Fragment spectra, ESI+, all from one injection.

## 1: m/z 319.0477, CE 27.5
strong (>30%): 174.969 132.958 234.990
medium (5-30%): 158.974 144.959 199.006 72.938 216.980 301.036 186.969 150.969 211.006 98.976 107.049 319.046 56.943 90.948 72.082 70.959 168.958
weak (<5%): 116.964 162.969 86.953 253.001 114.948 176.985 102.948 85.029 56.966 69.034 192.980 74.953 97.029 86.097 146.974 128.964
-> Likely inorganic or metal-containing ion.

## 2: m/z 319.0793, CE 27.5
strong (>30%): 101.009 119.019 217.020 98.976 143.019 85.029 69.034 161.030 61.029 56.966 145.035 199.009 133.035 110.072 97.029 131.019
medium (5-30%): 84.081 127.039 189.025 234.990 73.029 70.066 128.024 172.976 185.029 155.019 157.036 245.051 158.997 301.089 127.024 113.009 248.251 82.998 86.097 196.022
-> By mass alone: 127.039 C6H7O3+, 110.072 C5H8N3+, 97.029 C5H5O2+, 85.029 C4H5O2+, 84.081 C5H10N+, 73.029 C3H5O2+.

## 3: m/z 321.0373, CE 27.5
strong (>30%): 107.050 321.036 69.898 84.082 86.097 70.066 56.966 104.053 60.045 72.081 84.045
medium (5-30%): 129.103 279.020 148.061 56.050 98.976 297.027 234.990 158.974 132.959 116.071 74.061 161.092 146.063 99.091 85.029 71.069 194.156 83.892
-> By mass alone: 148.061 C5H10NO4+, 116.071 C5H10NO2+, 107.050 C7H7O+, 99.091 C5H11N2+, 72.081 C4H10N+.

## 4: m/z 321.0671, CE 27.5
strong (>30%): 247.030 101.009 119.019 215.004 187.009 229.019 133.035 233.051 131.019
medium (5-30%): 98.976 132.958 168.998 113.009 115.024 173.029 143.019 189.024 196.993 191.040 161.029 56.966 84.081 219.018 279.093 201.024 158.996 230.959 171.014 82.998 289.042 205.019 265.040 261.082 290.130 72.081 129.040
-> Losses from the precursor: CH4O to 289.042, C5H8O4 to 189.024. By mass alone: 84.081 C5H10N+, 72.081 C4H10N+.

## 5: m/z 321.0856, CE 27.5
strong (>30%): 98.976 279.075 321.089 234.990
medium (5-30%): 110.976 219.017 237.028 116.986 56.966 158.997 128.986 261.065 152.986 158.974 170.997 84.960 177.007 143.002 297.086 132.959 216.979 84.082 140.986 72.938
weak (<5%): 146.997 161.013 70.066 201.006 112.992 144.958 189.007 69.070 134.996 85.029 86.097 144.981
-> Reads as calcium adduct ion (CaC11H21O8+).

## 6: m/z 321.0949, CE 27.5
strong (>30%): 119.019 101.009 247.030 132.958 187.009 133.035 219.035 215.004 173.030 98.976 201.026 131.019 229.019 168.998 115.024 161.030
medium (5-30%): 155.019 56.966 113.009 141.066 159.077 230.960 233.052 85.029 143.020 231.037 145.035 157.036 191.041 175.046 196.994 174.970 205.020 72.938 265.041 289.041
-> By mass alone: 159.077 C6H11N2O3+, 141.066 C6H9N2O2+.

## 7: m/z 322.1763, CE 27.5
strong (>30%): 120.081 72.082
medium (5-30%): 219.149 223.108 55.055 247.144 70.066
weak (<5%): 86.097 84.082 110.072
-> Likely Val-Phe-Gly, CC(C)C(N)C(=O)NC(Cc1ccccc1)C(=O)NCC(=O)O or a close isomer (C16H23N3O4, [M+H]+).
Ranked candidates for C16H23N3O4 [M+H]+: Val-Phe-Gly, CC(C)C(N)C(=O)NC(Cc1ccccc1)C(=O)NCC(=O)O, p=73%; something else, p=27%
Peak assignments: 55.055: C4H7+; 70.066: C4H8N+; 72.082: C4H10N+; 86.097: C5H12N+; 120.081: C8H10N+; 219.149: C13H19N2O+; 223.108: C11H15N2O3+ (C5H9NO lost); 247.144: C14H19N2O2+ (C2H5NO2 lost)

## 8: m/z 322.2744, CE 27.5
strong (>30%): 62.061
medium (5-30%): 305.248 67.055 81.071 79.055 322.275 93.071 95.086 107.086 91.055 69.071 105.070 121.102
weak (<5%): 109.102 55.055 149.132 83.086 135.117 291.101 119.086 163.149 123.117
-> Tentatively the lipid NAE 18:3 (C20H35NO2, [M+H]+).
Peak assignments: 55.055: C4H7+; 62.061: C2H8NO+; 67.055: C5H7+; 69.071: C5H9+; 79.055: C6H7+; 81.071: C6H9+; 91.055: C7H7+; 93.071: C7H9+; 95.086: C7H11+; 105.070: C8H9+; 107.086: C8H11+; 109.102: C8H13+; 121.102: C9H13+; 305.248: C20H33O2+ (NH3 lost); 322.275: precursor

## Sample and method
Study organism: Arundina graminifolia
Mass spectrometer: Q Exactive
Title: Reference metabolome of Arundina graminifolia, several tissues, redundant spectra removed
